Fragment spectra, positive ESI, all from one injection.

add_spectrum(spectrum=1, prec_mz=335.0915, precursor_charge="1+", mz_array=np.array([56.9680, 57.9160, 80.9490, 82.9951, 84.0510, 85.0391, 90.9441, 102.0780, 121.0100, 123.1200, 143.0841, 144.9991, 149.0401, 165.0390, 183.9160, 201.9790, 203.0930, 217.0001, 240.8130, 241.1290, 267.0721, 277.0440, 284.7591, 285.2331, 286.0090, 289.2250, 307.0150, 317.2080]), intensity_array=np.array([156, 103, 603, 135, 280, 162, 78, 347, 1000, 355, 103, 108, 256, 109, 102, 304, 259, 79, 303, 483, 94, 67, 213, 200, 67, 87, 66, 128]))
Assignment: Best ion formula, uncertain: C20H15O5+. This scan alone may not settle the call. RT 9.4 min.

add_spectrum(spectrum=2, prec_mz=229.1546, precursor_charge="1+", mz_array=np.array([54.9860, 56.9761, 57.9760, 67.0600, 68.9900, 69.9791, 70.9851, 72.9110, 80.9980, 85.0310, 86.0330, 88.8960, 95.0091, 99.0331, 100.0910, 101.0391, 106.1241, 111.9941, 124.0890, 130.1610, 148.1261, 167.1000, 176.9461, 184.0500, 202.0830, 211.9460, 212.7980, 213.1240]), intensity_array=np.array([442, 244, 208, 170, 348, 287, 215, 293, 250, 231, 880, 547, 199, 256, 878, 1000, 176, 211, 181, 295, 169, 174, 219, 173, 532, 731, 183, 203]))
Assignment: Best ion formula, uncertain: C11H21N2O3+. This scan alone may not settle the call. Much of the strong signal is not assigned to this ion. RT 9.4 min.

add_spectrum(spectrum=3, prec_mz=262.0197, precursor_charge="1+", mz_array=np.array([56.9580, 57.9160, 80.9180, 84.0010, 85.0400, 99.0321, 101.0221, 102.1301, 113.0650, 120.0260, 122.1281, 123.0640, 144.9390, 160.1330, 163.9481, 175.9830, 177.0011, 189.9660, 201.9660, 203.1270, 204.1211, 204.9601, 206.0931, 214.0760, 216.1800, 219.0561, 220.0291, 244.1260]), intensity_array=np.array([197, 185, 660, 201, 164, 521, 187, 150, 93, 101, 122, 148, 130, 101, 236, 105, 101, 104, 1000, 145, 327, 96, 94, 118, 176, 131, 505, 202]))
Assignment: No annotation. RT 9.4 min.

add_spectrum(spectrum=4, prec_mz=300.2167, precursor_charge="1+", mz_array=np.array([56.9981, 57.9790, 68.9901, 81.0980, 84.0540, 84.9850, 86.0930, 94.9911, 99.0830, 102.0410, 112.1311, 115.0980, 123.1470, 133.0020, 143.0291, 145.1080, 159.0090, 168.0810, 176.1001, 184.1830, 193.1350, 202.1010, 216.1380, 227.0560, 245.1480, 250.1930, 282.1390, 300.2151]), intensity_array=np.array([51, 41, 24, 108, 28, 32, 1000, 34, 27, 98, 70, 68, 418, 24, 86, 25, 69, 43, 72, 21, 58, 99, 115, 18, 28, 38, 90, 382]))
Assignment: Ion formula C16H30NO4+; adduct and structure open. This scan alone may not settle the call. Much of the strong signal is not assigned to this ion. RT 9.5 min.

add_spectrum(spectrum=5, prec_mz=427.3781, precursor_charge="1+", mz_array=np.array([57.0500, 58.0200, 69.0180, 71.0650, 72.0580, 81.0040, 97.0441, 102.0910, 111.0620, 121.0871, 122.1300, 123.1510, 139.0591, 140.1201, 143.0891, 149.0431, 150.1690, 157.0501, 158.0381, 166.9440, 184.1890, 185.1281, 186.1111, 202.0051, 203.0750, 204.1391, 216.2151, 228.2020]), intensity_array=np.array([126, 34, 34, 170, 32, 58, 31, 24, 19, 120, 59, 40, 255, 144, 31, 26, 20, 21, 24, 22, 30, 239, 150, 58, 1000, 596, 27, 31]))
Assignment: Ion formula C26H51O4+; adduct and structure open. This scan alone may not settle the call. Much of the strong signal is not assigned to this ion. RT 9.5 min.

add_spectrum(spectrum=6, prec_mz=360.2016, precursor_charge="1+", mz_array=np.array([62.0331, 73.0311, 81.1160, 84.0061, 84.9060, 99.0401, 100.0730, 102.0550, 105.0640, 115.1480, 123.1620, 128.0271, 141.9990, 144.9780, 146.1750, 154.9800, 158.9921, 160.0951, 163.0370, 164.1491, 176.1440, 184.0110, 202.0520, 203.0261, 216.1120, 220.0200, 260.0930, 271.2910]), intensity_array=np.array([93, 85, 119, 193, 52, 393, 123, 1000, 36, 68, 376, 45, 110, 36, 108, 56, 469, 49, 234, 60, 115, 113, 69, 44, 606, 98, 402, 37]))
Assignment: Best ion formula, uncertain: C17H30NO7+. RT 9.5 min.

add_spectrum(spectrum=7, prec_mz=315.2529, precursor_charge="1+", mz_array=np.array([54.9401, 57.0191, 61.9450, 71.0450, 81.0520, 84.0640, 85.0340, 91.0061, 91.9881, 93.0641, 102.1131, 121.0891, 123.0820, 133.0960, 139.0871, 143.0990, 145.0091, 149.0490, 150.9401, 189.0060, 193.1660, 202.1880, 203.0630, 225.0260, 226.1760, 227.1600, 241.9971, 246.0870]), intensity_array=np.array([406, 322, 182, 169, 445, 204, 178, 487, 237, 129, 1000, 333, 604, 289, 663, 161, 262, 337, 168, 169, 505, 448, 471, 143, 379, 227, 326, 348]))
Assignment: Best ion formula, uncertain: C18H35O4+. This scan alone may not settle the call. Much of the strong signal is not assigned to this ion. RT 9.5 min.

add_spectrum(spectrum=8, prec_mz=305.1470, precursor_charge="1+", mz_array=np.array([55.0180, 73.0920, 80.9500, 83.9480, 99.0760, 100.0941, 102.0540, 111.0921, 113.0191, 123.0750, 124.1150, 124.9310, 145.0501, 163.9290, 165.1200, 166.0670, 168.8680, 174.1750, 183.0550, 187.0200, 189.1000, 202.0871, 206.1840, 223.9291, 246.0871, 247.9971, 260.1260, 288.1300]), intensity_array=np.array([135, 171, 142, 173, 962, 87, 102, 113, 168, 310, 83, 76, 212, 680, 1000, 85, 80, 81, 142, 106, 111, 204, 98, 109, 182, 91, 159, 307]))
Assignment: Ion formula C14H22N2NaO4+; adduct and structure open. This scan alone may not settle the call. Much of the strong signal is not assigned to this ion. RT 9.5 min.

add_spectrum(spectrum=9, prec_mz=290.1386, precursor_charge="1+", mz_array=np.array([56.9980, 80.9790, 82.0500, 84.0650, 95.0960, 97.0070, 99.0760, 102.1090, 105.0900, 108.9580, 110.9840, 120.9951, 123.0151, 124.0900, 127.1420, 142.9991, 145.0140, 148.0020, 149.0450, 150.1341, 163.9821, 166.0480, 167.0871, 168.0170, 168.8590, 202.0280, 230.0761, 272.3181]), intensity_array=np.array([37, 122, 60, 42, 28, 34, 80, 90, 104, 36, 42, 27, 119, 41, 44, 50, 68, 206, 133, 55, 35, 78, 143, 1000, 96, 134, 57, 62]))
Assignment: Ion formula C16H20NO4+; adduct and structure open. This scan alone may not settle the call. Much of the strong signal is not assigned to this ion. RT 9.5 min.

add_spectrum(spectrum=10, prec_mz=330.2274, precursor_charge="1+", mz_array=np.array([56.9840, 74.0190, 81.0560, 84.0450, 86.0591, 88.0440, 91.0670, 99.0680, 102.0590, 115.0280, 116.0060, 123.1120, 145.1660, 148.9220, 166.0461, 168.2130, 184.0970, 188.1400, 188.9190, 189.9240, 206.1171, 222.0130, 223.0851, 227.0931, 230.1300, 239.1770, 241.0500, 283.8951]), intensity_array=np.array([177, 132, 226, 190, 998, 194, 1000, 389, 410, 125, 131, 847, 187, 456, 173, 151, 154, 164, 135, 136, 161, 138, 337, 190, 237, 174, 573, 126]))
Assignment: Best ion formula, uncertain: C17H32NO5+. Much of the strong signal is not assigned to this ion. RT 9.5 min.

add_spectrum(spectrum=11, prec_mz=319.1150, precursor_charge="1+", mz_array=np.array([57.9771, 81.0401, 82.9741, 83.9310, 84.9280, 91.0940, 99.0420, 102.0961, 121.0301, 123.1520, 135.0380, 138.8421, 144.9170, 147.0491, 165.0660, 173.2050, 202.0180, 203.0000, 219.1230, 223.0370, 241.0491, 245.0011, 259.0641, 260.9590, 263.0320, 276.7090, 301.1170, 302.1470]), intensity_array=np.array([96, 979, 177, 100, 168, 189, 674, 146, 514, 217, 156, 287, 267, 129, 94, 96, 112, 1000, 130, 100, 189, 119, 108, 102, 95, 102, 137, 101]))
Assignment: Best ion formula, uncertain: C15H20NaO6+. Much of the strong signal is not assigned to this ion. RT 9.5 min.

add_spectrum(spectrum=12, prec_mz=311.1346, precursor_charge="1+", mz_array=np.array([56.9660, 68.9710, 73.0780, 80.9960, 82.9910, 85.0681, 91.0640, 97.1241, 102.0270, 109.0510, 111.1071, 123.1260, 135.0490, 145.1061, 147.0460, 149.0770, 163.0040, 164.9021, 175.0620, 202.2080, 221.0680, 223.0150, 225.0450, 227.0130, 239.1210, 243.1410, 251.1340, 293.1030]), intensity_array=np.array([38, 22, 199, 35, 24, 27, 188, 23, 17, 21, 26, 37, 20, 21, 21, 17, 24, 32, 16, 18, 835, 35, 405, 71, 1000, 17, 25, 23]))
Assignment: Likely siloxane background ion. This scan alone may not settle the call. Confidence 0.93. RT 9.5 min.

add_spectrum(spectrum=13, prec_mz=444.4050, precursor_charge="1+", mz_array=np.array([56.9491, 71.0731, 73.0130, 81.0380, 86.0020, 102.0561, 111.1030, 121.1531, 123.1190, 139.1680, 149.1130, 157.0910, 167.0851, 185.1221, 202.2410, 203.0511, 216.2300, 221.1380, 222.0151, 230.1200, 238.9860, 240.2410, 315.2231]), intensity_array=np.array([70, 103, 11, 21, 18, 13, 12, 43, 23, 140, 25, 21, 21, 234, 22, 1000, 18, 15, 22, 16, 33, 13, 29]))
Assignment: Ion formula C26H54NO4+; adduct and structure open. This scan alone may not settle the call. RT 9.5 min.

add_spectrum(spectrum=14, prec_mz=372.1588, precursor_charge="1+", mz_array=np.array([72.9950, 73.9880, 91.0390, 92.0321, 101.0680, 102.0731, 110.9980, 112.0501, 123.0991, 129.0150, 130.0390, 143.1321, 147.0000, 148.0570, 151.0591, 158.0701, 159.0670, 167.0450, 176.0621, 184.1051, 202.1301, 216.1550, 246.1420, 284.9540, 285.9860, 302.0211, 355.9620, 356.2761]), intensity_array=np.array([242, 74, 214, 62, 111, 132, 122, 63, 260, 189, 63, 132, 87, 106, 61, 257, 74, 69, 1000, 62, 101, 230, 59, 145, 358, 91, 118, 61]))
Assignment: Ion formula C19H23ClN5O+; adduct and structure open. This scan alone may not settle the call. RT 9.5 min.

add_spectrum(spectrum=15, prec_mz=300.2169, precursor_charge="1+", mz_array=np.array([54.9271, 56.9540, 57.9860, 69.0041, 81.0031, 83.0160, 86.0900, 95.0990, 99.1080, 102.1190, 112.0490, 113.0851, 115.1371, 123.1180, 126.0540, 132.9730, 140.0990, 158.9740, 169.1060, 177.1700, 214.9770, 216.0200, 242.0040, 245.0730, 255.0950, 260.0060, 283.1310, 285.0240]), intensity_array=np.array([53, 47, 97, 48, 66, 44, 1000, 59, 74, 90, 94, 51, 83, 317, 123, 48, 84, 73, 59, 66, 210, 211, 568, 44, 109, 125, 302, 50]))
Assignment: Best ion formula, uncertain: C16H30NO4+. Much of the strong signal is not assigned to this ion. RT 9.5 min.

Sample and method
Species: Homo sapiens
Instrument: Orbitrap Eclipse
Study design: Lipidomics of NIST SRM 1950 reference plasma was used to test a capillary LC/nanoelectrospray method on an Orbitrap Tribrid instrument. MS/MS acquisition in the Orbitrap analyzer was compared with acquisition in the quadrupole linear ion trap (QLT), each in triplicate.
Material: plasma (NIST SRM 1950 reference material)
Method: MS/MS in quadrupole linear ion trap
Data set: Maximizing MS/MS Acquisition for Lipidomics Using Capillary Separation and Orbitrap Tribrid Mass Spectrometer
